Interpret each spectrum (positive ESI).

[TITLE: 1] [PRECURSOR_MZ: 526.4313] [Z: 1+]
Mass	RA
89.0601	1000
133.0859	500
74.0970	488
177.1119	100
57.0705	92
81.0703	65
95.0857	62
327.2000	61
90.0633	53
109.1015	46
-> Tentative composition C27H60NO8+. Class: Organooxygen compounds. tR 663 s.
Annotated peaks: 57.0705 C4H9+; 81.0703 C6H9+; 95.0857 C7H11+; 109.1015 C8H13+

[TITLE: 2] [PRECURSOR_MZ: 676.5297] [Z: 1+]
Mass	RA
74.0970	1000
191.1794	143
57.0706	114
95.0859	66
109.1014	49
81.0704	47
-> Tentative composition C44H70NO4+. tR 675 s.
Annotated peaks: 57.0706 C4H9+; 81.0704 C6H9+; 95.0859 C7H11+; 109.1014 C8H13+; 191.1794 C14H23+

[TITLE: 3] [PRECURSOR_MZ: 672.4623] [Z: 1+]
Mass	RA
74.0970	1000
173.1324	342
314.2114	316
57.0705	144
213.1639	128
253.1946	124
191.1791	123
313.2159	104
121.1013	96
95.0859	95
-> Fragments with one fitting formula: 95.0859 C7H11+. tR 674 s.

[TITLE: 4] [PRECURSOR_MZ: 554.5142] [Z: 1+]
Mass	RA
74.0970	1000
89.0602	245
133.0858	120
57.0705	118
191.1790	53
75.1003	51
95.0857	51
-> Tentative composition C34H68NO4+. The call may need more than this one scan. tR 668 s.
Annotated peaks: 57.0705 C4H9+; 74.0970 C4H12N+; 95.0857 C7H11+; 191.1790 C14H23+

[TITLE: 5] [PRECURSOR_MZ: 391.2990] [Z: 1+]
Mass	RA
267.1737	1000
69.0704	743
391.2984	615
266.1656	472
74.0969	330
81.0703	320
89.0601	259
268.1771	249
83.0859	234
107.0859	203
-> Tentative composition C28H39O+. tR 649 s.
Annotated peaks: 69.0704 C5H9+; 81.0703 C6H9+; 83.0859 C6H11+; 107.0859 C8H11+; 267.1737 C19H23O+; 391.2984 precursor

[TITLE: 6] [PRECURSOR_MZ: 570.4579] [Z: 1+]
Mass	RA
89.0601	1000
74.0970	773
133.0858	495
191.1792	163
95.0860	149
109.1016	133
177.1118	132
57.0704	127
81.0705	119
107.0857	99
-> Tentative composition C29H64NO9+. Class: Organooxygen compounds. A better scan would help confirm this. tR 668 s.
Annotated peaks: 57.0704 C4H9+; 81.0705 C6H9+; 89.0601 C4H9O2+; 95.0860 C7H11+; 107.0857 C8H11+; 109.1016 C8H13+; 177.1118 C8H17O4+; 191.1792 C14H23+

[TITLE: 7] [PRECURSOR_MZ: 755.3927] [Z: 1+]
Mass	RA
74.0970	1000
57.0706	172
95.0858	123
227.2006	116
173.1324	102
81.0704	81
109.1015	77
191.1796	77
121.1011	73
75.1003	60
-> Fragments with one fitting formula: 109.1015 C8H13+, 95.0858 C7H11+. tR 667 s.

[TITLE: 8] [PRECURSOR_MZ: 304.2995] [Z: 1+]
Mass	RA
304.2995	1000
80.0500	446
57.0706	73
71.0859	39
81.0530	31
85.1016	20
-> [M]+ of C21H38N; a weak lead is Benzododecinium, CCCCCCCCCCCC[N+](C)(C)Cc1ccccc1 or something close to it. tR 676 s.
Annotated peaks: 57.0706 C4H9+; 71.0859 C5H11+; 80.0500 C5H6N+; 85.1016 C6H13+; 304.2995 precursor
Ranked candidates for C21H38N [M]+: Benzododecinium, CCCCCCCCCCCC[N+](C)(C)Cc1ccccc1: 64%; Cetylpyridinium, CCCCCCCCCCCCCCCC[n+]1ccccc1: 6%; something else: 30%

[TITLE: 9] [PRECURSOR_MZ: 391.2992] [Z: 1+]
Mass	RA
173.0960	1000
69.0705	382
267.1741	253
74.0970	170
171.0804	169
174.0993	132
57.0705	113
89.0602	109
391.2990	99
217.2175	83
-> The ion is C28H39O+. A better scan would help confirm this. tR 661 s.
Annotated peaks: 57.0705 C4H9+; 69.0705 C5H9+; 171.0804 C12H11O+; 173.0960 C12H13O+; 267.1741 C19H23O+; 391.2990 precursor

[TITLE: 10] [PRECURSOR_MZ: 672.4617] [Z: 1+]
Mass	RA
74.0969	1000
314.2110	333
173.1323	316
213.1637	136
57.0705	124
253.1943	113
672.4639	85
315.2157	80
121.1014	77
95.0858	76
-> Fragments with one fitting formula: 95.0858 C7H11+, 74.0969 C4H12N+. tR 650 s.

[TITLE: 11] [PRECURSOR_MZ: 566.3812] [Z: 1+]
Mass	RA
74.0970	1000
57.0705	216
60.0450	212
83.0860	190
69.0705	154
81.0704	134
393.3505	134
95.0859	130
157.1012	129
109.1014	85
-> Fragments with one fitting formula: 157.1012 C12H13+, 109.1014 C8H13+, 95.0859 C7H11+, 83.0860 C6H11+. tR 675 s.

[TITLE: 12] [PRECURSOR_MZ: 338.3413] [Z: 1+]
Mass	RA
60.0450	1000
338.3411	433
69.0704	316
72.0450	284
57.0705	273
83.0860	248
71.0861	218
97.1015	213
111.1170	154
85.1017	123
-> Likely formula C22H43NO ([M+H]+, ion C22H44NO+). tR 677 s.
Annotated peaks: 57.0705 C4H9+; 60.0450 C2H6NO+; 69.0704 C5H9+; 71.0861 C5H11+; 72.0450 C3H6NO+; 83.0860 C6H11+; 85.1017 C6H13+; 97.1015 C7H13+; 111.1170 C8H15+; 338.3411 precursor
Ranked candidates for C22H43NO [M+H]+: N-[(E,7R,11R)-3,7,11,15-tetramethylhexadec-2-enyl]acetamide, CC(=O)NCC=C(C)CCCC(C)CCCC(C)CCCC(C)C: 28%; CCCCCCCCC=CCCCCCCCCCCNC(C)=O (in silico): 8%; something else: 64%

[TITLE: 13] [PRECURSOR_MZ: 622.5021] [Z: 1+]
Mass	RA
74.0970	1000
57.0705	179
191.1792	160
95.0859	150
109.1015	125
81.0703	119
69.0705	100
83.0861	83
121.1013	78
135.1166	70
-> Tentative composition C37H68NO6+. tR 671 s.
Annotated peaks: 57.0705 C4H9+; 69.0705 C5H9+; 81.0703 C6H9+; 83.0861 C6H11+; 95.0859 C7H11+; 109.1015 C8H13+; 191.1792 C14H23+

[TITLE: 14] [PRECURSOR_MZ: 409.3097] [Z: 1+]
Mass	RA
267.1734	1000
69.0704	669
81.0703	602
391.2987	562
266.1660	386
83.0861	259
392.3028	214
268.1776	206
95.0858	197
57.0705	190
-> The ion is C28H41O2+. Class: Steroids and steroid derivatives. tR 654 s.
Annotated peaks: 57.0705 C4H9+; 69.0704 C5H9+; 81.0703 C6H9+; 83.0861 C6H11+; 95.0858 C7H11+; 266.1660 C19H22O+•; 391.2987 C28H39O+
Ranked candidates for C28H40O2 [M+H]+: CC(C)C(C)C=CC(C)C1CCC2=C3C=CC4=CC(=O)CCC4(C)C3(O)CCC21C: 10%; CC(C)C(C)C=CC(C)C1CC(O)C2C3=C(CCC12C)C1(C)CCC=CC1=CC3=O (in silico): 4%; CC(C)C(C)C=CC(C)C1CCC2(O)C3=CC=C4CC(=O)CCC4(C)C3=CCC12C (in silico): 3%; something else: 83%

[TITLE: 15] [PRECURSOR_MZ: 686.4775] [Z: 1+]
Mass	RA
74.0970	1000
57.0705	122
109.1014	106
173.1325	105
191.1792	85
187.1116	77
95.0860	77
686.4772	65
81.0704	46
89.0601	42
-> Fragments with one fitting formula: 109.1014 C8H13+, 95.0860 C7H11+. tR 665 s.

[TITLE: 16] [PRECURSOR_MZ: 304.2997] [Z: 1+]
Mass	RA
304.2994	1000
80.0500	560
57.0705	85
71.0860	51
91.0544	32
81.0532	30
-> [M]+ of C21H38N; a weak lead is Benzododecinium, CCCCCCCCCCCC[N+](C)(C)Cc1ccccc1 or something close to it. tR 668 s.
Annotated peaks: 57.0705 C4H9+; 71.0860 C5H11+; 80.0500 C5H6N+; 91.0544 C7H7+; 304.2994 precursor
Ranked candidates for C21H38N [M]+: Benzododecinium, CCCCCCCCCCCC[N+](C)(C)Cc1ccccc1: 65%; Cetylpyridinium, CCCCCCCCCCCCCCCC[n+]1ccccc1: 6%; something else: 29%

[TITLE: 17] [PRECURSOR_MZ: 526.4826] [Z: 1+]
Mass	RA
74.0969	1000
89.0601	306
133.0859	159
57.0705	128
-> Tentative composition C32H64NO4+. tR 652 s.
Annotated peaks: 57.0705 C4H9+

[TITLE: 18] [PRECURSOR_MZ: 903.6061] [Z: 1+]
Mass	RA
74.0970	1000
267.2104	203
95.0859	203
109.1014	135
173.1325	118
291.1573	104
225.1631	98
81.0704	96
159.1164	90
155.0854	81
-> Fragments with one fitting formula: 155.0854 C12H11+, 109.1014 C8H13+, 95.0859 C7H11+. tR 656 s.

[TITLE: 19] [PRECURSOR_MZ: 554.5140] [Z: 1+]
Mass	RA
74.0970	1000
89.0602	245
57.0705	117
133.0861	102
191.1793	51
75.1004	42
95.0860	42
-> Likely formula C34H67NO4 ([M+H]+, ion C34H68NO4+). A better scan would help confirm this. tR 678 s.
Annotated peaks: 57.0705 C4H9+; 74.0970 C4H12N+; 95.0860 C7H11+; 191.1793 C14H23+

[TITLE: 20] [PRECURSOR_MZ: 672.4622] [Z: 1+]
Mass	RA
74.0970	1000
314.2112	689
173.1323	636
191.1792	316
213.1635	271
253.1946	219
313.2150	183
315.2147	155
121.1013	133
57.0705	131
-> Unknown. tR 661 s.

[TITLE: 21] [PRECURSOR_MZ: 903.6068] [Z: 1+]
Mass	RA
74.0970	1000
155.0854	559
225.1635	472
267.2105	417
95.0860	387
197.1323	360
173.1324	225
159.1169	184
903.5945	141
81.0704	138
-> Fragments with one fitting formula: 155.0854 C12H11+, 95.0860 C7H11+. tR 670 s.

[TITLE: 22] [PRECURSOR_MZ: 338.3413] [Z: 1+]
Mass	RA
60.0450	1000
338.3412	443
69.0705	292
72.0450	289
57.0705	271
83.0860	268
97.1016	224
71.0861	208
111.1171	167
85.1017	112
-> Likely formula C22H43NO ([M+H]+, ion C22H44NO+). tR 659 s.
Annotated peaks: 57.0705 C4H9+; 60.0450 C2H6NO+; 69.0705 C5H9+; 71.0861 C5H11+; 72.0450 C3H6NO+; 83.0860 C6H11+; 85.1017 C6H13+; 97.1016 C7H13+; 111.1171 C8H15+; 338.3412 precursor
Ranked candidates for C22H43NO [M+H]+: N-[(E,7R,11R)-3,7,11,15-tetramethylhexadec-2-enyl]acetamide, CC(=O)NCC=C(C)CCCC(C)CCCC(C)CCCC(C)C: 28%; CCCCCCCCC=CCCCCCCCCCCNC(C)=O (in silico): 8%; something else: 64%

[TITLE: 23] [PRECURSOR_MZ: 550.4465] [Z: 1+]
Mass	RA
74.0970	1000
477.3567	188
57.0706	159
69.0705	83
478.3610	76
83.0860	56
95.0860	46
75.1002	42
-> Tentative composition C33H60NO5+. tR 658 s.
Annotated peaks: 57.0706 C4H9+; 69.0705 C5H9+; 74.0970 C4H12N+; 83.0860 C6H11+; 95.0860 C7H11+; 477.3567 C29H49O5+

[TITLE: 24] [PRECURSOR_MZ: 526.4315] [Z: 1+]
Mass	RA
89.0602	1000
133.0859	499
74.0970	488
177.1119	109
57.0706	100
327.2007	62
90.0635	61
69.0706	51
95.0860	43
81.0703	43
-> Tentative composition C27H60NO8+. Class: Organooxygen compounds. tR 669 s.
Annotated peaks: 57.0706 C4H9+; 69.0706 C5H9+; 81.0703 C6H9+; 95.0860 C7H11+; 327.2007 C14H31O8+

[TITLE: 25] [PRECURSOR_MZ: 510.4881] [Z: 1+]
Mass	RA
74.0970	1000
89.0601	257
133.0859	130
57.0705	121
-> Tentative composition C32H64NO3+. tR 665 s.
Annotated peaks: 57.0705 C4H9+

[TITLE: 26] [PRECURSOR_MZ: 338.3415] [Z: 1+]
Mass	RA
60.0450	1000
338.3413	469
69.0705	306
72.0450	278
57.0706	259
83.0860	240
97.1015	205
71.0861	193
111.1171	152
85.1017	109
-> Likely formula C22H43NO ([M+H]+, ion C22H44NO+). tR 671 s.
Annotated peaks: 57.0706 C4H9+; 60.0450 C2H6NO+; 69.0705 C5H9+; 71.0861 C5H11+; 72.0450 C3H6NO+; 83.0860 C6H11+; 85.1017 C6H13+; 97.1015 C7H13+; 111.1171 C8H15+; 338.3413 precursor
Ranked candidates for C22H43NO [M+H]+: N-[(E,7R,11R)-3,7,11,15-tetramethylhexadec-2-enyl]acetamide, CC(=O)NCC=C(C)CCCC(C)CCCC(C)CCCC(C)C: 28%; CCCCCCCCC=CCCCCCCCCCCNC(C)=O (in silico): 8%; something else: 64%

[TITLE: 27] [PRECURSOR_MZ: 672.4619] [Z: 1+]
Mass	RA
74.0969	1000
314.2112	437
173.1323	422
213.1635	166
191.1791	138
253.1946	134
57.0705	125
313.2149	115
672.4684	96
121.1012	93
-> No confident match or formula. tR 667 s.

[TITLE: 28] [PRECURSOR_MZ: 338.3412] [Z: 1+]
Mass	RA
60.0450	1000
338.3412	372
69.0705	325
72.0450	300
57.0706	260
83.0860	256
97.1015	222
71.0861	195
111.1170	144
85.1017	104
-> Likely formula C22H43NO ([M+H]+, ion C22H44NO+). tR 654 s.
Annotated peaks: 57.0706 C4H9+; 60.0450 C2H6NO+; 69.0705 C5H9+; 71.0861 C5H11+; 72.0450 C3H6NO+; 83.0860 C6H11+; 85.1017 C6H13+; 97.1015 C7H13+; 111.1170 C8H15+; 338.3412 precursor
Ranked candidates for C22H43NO [M+H]+: N-[(E,7R,11R)-3,7,11,15-tetramethylhexadec-2-enyl]acetamide, CC(=O)NCC=C(C)CCCC(C)CCCC(C)CCCC(C)C: 28%; CCCCCCCCC=CCCCCCCCCCCNC(C)=O (in silico): 8%; something else: 64%

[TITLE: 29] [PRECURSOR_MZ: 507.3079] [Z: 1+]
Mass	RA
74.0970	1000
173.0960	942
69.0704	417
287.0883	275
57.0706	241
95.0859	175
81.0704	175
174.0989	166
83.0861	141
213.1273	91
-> Fragments with one fitting formula: 95.0859 C7H11+. tR 655 s.

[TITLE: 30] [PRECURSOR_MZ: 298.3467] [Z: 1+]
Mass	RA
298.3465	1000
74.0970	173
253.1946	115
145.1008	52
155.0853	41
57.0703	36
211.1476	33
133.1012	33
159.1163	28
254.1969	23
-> The ion is C20H44N+. tR 669 s.

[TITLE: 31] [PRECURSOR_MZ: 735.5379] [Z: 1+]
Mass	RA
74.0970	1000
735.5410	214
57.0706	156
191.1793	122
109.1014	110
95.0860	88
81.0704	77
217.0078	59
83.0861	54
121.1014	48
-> Fragments with one fitting formula: 109.1014 C8H13+, 95.0860 C7H11+. tR 668 s.

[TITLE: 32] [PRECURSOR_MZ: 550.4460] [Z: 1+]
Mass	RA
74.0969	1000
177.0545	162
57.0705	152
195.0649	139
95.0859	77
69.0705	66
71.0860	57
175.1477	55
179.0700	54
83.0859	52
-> Tentative composition C33H60NO5+. tR 648 s.
Annotated peaks: 57.0705 C4H9+; 69.0705 C5H9+; 71.0860 C5H11+; 74.0969 C4H12N+; 83.0859 C6H11+; 95.0859 C7H11+; 175.1477 C13H19+; 177.0545 C10H9O3+; 179.0700 C10H11O3+; 195.0649 C10H11O4+

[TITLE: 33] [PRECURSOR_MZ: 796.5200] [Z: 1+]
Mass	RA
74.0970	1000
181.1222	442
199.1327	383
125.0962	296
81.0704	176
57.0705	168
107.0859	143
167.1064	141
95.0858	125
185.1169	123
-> Fragments with one fitting formula: 125.0962 C8H13O+, 107.0859 C8H11+, 95.0858 C7H11+. tR 667 s.

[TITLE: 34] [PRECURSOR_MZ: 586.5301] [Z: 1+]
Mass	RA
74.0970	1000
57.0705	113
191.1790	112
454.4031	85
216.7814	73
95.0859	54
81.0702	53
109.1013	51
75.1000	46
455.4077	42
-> Fragments with one fitting formula: 109.1013 C8H13+, 95.0859 C7H11+, 81.0702 C6H9+. tR 650 s.

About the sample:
Source given for the study: environmental samples
Mass spectrometer: Q Exactive HF
Preparation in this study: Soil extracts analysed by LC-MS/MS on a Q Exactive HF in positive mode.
Setting: forest
Method: positive mode LC-MS/MS, Q Exactive HF
Material: forest soil
Study: Tuebingen Forest Soil Meta-Metabolome
Tags: Soil, Meta-Metabolome
